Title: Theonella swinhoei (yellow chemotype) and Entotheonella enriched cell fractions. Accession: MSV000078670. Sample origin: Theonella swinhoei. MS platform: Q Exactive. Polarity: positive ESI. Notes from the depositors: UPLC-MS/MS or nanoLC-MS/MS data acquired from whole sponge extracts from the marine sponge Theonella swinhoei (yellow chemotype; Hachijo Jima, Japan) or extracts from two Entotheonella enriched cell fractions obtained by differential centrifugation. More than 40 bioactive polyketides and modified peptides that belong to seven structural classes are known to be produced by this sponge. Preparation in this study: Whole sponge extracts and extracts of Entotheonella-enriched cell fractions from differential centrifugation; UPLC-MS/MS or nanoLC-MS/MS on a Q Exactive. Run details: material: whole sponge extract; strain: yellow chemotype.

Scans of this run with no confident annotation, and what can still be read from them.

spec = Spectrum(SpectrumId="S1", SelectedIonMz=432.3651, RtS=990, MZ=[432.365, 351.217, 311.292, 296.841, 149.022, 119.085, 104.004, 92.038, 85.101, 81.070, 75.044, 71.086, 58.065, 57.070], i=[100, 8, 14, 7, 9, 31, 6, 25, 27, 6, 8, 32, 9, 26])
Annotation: Tentative formulas, best first: C24H50NO5+, score 0.70. If C24H50NO5+: main product ions: 311.292 C20H39O2+, 119.085 C9H11+, 85.101 C6H13+, 81.070 C6H9+, 75.044 C3H7O2+, 71.086 C5H11+, 57.070 C4H9+.

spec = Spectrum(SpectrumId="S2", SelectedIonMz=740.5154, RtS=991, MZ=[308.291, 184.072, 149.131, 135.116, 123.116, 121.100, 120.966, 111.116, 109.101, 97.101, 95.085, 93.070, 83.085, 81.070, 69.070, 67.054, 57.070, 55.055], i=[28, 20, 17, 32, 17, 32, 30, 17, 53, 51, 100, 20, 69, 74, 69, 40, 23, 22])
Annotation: A weak lead: PE 34:1, C39H76NO8P, [M+Na]+. Confidence 0.54.
Annotated peaks: 308.291 = C18H39NNaO+ | 149.131 = C11H17+ | 135.116 = C10H15+ | 123.116 = C9H15+ | 121.100 = C9H13+ | 111.116 = C8H15+ | 109.101 = C8H13+ | 97.101 = C7H13+ | 95.085 = C7H11+ | 93.070 = C7H9+ | 83.085 = C6H11+ | 81.070 = C6H9+ | 69.070 = C5H9+ | 67.054 = C5H7+ | 57.070 = C4H9+ | 55.055 = C4H7+

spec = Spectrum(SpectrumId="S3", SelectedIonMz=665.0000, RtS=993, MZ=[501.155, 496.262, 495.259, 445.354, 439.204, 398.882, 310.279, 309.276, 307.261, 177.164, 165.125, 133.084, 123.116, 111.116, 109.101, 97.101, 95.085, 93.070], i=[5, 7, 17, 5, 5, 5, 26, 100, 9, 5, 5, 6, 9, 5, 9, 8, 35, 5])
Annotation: Fragments with one fitting formula: 123.116 C9H15+, 109.101 C8H13+, 97.101 C7H13+, 95.085 C7H11+, 93.070 C7H9+.
